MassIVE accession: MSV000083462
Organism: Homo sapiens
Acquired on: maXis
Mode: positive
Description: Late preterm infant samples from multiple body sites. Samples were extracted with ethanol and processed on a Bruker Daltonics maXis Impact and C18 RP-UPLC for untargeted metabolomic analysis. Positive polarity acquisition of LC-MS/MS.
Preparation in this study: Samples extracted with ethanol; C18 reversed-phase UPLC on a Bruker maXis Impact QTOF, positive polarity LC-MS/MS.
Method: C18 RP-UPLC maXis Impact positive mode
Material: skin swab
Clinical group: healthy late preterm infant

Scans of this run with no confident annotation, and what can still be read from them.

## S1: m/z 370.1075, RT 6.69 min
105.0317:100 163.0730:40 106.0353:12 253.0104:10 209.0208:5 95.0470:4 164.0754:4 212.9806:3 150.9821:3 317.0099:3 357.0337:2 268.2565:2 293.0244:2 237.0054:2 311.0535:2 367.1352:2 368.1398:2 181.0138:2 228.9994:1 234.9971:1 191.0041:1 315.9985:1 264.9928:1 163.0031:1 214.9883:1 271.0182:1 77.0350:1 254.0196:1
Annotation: Ranked ion formulas (unconfirmed): C16H18F2N3O3S+ (score 0.84, explains 84%). The first would be C16H17F2N3O3S as [M+H]+. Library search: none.

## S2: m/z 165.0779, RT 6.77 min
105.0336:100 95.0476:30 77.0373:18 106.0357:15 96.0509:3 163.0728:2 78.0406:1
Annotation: Ranked ion formulas (unconfirmed): C7H9N4O+ (score 0.80, explains 71%). The first would be C7H8N4O as [M+H]+. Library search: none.

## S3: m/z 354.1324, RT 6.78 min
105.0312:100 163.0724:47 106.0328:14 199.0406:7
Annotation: Tentative composition C18H21NNaO5+. This ion alone may not settle the call. Estimated probability 0.67.
Peak formulas, by exact mass: 105.0312 C5H6NaO+; 163.0724 C8H12NaO2+; 199.0406 C12H7O3+

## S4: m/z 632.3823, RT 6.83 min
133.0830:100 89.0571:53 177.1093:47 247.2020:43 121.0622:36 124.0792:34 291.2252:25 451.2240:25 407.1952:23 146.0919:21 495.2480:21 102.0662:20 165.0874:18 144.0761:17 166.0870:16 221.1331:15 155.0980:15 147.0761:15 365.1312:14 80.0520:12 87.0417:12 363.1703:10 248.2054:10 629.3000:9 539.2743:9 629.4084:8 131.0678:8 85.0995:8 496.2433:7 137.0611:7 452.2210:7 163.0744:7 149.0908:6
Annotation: Small ions: 149.0908 C5H13N2O3+, 85.0995 C6H13+. No formula scored well. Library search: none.

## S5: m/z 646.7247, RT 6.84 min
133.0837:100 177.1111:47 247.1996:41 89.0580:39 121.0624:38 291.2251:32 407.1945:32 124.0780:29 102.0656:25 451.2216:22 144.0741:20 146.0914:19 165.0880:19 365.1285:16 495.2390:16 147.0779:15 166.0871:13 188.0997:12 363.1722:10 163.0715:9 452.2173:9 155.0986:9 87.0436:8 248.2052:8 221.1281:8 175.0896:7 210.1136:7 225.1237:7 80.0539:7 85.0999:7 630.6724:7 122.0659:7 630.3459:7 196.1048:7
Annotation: Small ions: 89.0580 C4H9O2+, 87.0436 C4H7O2+, 85.0999 C6H13+. No formula scored well. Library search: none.

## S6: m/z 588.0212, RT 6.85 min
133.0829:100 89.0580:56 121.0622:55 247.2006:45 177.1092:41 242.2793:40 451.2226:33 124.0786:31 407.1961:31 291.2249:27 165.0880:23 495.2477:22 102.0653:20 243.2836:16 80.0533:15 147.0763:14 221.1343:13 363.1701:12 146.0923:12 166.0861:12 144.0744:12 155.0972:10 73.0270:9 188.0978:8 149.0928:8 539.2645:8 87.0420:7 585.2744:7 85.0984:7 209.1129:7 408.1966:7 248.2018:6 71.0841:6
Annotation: Small ions: 89.0580 C4H9O2+, 73.0270 C3H5O2+, 71.0841 C5H11+. No formula scored well. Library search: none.

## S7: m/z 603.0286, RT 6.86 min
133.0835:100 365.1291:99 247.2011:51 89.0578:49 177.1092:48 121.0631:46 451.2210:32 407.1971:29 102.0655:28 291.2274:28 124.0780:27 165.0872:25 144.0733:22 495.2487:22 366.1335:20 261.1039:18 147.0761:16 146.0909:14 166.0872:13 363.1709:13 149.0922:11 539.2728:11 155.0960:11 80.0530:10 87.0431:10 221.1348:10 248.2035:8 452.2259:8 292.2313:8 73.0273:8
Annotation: Small ions: 146.0909 C5H12N3O2+, 87.0431 C4H7O2+, 73.0273 C3H5O2+. No formula scored well. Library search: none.

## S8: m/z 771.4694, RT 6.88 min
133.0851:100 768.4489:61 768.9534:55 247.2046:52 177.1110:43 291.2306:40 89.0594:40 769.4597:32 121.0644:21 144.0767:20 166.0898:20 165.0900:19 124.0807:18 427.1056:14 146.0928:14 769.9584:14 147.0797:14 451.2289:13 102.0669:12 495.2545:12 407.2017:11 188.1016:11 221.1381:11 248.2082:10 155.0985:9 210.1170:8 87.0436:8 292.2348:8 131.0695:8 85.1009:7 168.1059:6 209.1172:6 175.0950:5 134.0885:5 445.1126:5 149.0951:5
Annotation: Small ions: 89.0594 C4H9O2+, 87.0436 C4H7O2+, 85.1009 C6H13+. No formula scored well. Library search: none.

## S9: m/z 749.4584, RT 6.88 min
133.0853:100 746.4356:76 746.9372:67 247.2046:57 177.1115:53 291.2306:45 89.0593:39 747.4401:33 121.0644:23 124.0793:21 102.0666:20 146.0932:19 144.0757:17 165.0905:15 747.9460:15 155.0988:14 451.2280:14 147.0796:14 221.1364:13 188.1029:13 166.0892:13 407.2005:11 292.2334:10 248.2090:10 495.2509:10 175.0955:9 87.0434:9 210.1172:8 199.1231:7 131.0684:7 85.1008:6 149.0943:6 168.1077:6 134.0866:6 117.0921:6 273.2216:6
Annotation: Small ions: 89.0593 C4H9O2+, 87.0434 C4H7O2+, 85.1008 C6H13+. No formula scored well. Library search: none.

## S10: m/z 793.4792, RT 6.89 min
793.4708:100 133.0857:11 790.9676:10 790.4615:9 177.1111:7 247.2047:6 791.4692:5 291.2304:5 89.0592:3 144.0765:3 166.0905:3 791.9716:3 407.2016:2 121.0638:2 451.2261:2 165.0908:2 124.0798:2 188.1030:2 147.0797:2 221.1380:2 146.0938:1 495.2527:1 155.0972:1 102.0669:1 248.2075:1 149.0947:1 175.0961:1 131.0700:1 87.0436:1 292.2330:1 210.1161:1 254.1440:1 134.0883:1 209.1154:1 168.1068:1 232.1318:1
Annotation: Small ions: 89.0592 C4H9O2+, 87.0436 C4H7O2+. No formula scored well. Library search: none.

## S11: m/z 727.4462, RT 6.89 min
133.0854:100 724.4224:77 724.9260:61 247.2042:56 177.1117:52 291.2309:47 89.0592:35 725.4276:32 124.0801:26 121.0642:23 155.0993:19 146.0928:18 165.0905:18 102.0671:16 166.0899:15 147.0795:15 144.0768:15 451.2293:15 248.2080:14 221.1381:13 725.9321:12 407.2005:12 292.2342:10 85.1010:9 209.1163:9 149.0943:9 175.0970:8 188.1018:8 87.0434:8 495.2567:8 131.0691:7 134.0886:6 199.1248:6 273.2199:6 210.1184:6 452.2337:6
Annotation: Small ions: 89.0592 C4H9O2+, 87.0434 C4H7O2+, 85.1010 C6H13+. No formula scored well. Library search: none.

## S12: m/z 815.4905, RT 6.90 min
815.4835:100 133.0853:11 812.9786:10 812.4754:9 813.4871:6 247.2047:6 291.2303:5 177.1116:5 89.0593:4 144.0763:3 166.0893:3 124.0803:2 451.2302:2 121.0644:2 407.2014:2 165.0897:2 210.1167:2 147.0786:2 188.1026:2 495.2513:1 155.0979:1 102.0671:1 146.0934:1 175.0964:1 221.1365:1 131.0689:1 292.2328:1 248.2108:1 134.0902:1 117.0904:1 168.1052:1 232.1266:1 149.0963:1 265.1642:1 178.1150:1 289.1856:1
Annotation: Small ions: 89.0593 C4H9O2+. No formula scored well. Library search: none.

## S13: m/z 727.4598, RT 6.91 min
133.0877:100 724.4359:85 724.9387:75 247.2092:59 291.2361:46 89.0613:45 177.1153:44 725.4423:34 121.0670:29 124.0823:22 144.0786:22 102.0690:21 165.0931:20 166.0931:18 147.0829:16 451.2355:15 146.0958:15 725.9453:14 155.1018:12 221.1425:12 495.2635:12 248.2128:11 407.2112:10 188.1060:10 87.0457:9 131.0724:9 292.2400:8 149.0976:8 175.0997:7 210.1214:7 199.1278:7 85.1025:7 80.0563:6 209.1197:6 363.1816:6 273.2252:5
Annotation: Small ions: 89.0613 C4H9O2+, 87.0457 C4H7O2+, 85.1025 C6H13+. No formula scored well. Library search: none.

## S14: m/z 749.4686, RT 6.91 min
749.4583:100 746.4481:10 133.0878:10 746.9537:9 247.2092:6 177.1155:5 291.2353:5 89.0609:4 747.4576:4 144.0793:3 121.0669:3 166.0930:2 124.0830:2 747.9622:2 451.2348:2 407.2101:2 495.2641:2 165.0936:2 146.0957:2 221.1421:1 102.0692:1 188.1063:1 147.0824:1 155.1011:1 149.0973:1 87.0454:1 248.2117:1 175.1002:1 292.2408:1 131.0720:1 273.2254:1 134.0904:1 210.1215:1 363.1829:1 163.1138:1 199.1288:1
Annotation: Small ions: 89.0609 C4H9O2+, 87.0454 C4H7O2+. No formula scored well. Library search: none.

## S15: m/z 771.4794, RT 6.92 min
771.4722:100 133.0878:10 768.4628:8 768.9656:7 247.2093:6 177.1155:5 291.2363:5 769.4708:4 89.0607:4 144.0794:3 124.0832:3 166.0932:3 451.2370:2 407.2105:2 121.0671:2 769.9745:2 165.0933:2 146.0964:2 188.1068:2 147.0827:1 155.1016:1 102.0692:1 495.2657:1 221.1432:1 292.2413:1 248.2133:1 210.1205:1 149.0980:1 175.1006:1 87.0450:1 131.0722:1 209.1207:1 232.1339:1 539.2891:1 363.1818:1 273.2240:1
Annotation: Small ions: 89.0607 C4H9O2+, 87.0450 C4H7O2+. No formula scored well. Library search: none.

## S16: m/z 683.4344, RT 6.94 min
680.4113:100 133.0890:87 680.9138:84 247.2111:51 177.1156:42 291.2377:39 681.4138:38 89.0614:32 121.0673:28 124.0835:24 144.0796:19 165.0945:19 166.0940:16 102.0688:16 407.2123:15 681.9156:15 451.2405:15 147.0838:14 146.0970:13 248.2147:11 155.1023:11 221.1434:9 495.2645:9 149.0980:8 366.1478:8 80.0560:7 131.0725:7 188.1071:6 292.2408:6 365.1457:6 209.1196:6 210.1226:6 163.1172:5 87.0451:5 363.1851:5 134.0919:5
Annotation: Tentative composition C35H64NaO11+. A better scan would help confirm this.
